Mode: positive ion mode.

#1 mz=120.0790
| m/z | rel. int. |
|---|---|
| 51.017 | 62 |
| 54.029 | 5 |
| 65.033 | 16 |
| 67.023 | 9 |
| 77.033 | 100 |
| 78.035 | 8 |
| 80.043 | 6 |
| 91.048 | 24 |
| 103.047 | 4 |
Composition C8H10N+; not identified further. Some main peaks are unassigned, so the spectrum may be mixed. Observed at 1.5 min.

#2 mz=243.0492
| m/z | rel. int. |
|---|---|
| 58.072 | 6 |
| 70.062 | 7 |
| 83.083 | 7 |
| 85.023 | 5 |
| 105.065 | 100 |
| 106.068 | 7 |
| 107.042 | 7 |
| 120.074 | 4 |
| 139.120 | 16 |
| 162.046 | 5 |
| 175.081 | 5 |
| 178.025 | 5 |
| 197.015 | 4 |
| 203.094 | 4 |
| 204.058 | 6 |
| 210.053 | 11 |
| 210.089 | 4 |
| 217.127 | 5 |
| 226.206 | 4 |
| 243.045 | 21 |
Ion formula probably C14H8N2NaO+. This ion alone may not settle the call. Some main peaks are unassigned, so the spectrum may be mixed. Observed at 1.6 min.

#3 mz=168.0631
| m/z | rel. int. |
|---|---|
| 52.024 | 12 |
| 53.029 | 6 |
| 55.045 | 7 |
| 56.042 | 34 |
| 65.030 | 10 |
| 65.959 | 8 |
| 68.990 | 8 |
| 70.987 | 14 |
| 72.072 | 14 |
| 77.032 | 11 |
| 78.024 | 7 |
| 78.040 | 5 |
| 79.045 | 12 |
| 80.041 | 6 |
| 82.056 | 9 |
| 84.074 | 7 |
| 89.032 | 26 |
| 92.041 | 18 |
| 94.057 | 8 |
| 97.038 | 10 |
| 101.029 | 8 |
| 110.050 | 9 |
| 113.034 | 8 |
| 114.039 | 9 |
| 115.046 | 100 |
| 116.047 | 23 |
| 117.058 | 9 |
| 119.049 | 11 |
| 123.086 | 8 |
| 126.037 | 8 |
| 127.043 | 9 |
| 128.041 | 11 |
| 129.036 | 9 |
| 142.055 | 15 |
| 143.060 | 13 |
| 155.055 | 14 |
Ion formula probably C8H10NO3+. This scan alone may not settle the call. Some main peaks are unassigned, so the spectrum may be mixed. Observed at 1.6 min.

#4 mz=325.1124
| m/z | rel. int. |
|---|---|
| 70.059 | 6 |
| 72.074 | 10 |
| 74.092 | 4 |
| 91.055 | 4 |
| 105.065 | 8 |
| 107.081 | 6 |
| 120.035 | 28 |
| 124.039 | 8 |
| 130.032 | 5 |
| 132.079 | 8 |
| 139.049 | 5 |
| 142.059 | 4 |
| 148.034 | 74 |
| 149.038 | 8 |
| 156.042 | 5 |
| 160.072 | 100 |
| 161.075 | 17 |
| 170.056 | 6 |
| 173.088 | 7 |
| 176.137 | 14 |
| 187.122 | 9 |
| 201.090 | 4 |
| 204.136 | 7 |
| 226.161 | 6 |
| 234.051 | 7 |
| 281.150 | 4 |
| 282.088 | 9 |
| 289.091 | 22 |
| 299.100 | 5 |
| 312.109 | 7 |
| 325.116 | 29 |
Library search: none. No confident formula. Neutral losses: 2 H2O to 289.091. Small ions: 105.065 C3H9N2O2+. Observed at 1.6 min.

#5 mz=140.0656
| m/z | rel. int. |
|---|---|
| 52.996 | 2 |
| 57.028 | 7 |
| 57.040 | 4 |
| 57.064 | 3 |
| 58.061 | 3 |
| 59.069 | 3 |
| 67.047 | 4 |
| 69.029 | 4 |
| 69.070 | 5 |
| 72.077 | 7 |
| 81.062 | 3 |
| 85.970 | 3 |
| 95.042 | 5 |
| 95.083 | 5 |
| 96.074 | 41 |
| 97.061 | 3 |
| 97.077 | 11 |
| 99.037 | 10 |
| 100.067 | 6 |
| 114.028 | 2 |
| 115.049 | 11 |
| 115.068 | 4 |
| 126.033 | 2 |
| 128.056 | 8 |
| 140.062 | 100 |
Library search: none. No confident formula. Small ions: 69.070 C5H9+. Observed at 1.6 min.

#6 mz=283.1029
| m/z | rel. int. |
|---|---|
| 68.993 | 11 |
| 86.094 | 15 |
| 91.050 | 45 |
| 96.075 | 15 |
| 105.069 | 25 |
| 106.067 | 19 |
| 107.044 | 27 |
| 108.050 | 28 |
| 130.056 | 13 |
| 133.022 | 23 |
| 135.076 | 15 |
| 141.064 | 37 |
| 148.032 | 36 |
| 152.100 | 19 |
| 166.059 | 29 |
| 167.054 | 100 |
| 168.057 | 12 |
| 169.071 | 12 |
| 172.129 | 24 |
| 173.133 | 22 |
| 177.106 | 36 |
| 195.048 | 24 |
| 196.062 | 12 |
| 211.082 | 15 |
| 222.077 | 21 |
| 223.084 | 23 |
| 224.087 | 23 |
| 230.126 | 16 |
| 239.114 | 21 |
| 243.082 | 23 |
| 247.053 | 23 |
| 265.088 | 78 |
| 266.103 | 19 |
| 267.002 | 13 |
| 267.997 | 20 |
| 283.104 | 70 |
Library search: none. No confident formula. Neutral losses: CO2 to 239.114, C2H4O2 to 223.084. Observed at 1.7 min.

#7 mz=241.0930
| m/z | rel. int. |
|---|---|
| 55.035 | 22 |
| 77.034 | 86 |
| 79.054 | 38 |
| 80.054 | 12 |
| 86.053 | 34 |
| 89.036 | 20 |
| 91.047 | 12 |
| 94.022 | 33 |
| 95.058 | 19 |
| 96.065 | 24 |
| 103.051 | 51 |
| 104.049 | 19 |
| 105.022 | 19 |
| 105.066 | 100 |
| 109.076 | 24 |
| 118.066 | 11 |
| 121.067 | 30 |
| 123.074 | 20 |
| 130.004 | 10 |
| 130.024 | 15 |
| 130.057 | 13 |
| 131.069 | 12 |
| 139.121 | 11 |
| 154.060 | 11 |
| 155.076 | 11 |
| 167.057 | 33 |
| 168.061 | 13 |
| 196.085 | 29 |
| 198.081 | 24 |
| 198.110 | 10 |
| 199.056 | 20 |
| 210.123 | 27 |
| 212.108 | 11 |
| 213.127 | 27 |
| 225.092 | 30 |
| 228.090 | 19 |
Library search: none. No confident formula. Small ions: 109.076 C6H9N2+, 79.054 C6H7+. Observed at 1.7 min.

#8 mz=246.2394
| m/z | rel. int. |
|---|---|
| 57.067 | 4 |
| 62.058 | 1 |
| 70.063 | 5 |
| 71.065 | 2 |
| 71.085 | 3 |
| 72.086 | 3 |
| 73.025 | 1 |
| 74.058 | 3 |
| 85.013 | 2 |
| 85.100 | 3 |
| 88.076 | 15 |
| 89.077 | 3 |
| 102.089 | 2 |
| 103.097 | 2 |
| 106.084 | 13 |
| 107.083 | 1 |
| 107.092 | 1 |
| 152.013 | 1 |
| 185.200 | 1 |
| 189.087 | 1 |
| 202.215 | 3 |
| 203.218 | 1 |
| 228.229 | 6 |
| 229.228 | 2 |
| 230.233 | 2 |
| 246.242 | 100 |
Ion formula probably C14H32NO2+. This scan alone may not settle the call. Observed at 1.7 min.

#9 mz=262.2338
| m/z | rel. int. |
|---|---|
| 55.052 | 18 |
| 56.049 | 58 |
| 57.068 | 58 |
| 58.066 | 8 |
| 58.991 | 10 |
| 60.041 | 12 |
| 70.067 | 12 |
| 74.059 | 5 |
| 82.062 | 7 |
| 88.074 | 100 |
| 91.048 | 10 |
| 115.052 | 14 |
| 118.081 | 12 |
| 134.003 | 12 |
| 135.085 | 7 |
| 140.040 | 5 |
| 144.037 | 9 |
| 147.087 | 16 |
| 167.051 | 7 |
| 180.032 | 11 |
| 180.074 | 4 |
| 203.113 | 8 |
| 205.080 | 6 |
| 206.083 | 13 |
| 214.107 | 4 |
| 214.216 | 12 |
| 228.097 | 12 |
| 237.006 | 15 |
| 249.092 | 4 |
Ion formula probably C14H32NO3+. This scan alone may not settle the call. Some main peaks are unassigned, so the spectrum may be mixed. Observed at 1.7 min.

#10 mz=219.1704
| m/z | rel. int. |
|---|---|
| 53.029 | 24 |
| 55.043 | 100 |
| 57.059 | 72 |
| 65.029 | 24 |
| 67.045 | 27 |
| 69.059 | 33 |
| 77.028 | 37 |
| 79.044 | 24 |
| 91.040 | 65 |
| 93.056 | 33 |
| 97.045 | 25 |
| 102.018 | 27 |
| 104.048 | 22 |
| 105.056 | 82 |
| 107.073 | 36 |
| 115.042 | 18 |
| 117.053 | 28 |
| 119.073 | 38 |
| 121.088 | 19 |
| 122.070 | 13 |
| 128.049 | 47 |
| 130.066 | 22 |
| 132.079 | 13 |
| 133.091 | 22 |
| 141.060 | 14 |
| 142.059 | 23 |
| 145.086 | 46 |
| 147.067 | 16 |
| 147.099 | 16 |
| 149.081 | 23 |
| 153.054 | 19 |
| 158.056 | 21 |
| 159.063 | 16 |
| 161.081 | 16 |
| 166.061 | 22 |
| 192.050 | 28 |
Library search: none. No confident formula. Small ions: 117.053 C5H9O3+. Observed at 1.8 min.

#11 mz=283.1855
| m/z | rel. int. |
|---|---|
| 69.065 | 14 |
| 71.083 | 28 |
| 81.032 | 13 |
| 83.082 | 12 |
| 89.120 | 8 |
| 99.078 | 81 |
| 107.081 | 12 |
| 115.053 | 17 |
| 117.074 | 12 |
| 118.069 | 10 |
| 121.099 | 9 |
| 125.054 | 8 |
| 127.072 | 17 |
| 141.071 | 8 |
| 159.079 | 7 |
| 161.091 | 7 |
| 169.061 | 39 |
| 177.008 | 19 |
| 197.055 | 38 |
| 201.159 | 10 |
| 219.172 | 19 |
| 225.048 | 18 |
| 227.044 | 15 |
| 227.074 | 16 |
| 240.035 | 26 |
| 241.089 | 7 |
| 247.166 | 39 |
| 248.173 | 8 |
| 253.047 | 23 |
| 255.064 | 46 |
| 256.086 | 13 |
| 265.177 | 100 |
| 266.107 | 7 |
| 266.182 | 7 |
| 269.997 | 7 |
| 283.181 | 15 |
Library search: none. No confident formula. Neutral losses: H2O to 265.177, 2 H2O to 247.166, CH2O2 + H2O to 219.172. Observed at 1.8 min.

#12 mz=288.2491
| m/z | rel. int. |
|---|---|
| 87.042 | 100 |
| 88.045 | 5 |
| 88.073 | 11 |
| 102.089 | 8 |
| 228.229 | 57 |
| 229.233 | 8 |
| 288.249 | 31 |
Composition C16H34NO3+; not identified further. This scan alone may not settle the call. Some main peaks are unassigned, so the spectrum may be mixed. Observed at 1.8 min.

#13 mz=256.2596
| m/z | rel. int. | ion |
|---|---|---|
| 57.069 | 32 | C4H9+ (C12H25NO lost) |
| 70.066 | 15 | C4H8N+ (C12H26O lost) |
| 71.073 | 4 |  |
| 71.088 | 5 |  |
| 85.098 | 3 |  |
| 88.075 | 50 | C4H10NO+ (C12H24 lost) |
| 89.076 | 6 |  |
| 91.053 | 2 |  |
| 102.092 | 25 | C5H12NO+ (C11H22 lost) |
| 103.092 | 5 |  |
| 108.043 | 5 |  |
| 131.084 | 6 |  |
| 140.067 | 4 |  |
| 142.078 | 3 |  |
| 183.013 | 2 |  |
| 185.129 | 4 |  |
| 199.988 | 2 |  |
| 212.134 | 6 |  |
| 256.262 | 100 | precursor |
C16H34NO+; most likely C16H33NO as [M+H]+. No structure assigned. Observed at 1.9 min.

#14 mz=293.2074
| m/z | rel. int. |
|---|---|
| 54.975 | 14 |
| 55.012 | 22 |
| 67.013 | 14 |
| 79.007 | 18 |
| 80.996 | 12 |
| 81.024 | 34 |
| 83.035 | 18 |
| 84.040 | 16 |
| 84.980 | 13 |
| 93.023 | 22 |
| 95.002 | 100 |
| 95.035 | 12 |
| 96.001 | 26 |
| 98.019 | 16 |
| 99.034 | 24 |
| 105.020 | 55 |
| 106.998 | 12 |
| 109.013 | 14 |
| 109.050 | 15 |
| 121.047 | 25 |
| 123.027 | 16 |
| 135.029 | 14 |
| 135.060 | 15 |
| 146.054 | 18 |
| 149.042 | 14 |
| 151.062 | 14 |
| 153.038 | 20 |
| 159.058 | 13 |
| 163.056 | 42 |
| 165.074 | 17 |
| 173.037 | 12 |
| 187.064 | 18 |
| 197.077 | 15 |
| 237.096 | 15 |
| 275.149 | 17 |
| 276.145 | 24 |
Ion formula probably C18H29O3+. This scan alone may not settle the call. Some main peaks are unassigned, so the spectrum may be mixed. Observed at 2.0 min.

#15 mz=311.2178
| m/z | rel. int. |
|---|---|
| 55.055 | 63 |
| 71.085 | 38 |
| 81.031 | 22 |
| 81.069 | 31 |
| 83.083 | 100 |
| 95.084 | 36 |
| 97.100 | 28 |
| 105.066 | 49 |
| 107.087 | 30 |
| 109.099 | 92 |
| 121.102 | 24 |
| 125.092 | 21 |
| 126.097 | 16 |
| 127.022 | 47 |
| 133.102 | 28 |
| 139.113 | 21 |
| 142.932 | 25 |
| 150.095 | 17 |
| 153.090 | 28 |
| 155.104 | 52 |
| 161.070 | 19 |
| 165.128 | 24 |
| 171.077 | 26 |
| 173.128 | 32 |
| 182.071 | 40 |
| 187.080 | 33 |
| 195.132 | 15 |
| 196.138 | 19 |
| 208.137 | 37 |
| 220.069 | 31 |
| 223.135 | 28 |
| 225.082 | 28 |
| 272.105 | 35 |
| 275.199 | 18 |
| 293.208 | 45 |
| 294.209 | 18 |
Ion formula probably C18H31O4+. This scan alone may not settle the call. Some main peaks are unassigned, so the spectrum may be mixed. Observed at 2.1 min.

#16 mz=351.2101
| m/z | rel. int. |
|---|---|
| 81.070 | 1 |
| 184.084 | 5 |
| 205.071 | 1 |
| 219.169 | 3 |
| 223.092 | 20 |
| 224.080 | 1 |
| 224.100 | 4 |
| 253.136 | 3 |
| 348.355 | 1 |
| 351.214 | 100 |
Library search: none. Formula candidates: C15H31N2O7+ (66% of fragment height). Neutral losses: C5H8O4 to 219.169. Observed at 2.1 min.

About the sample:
Sample origin: Antarctic bacteria
Instrument: Agilent QTOF
Title: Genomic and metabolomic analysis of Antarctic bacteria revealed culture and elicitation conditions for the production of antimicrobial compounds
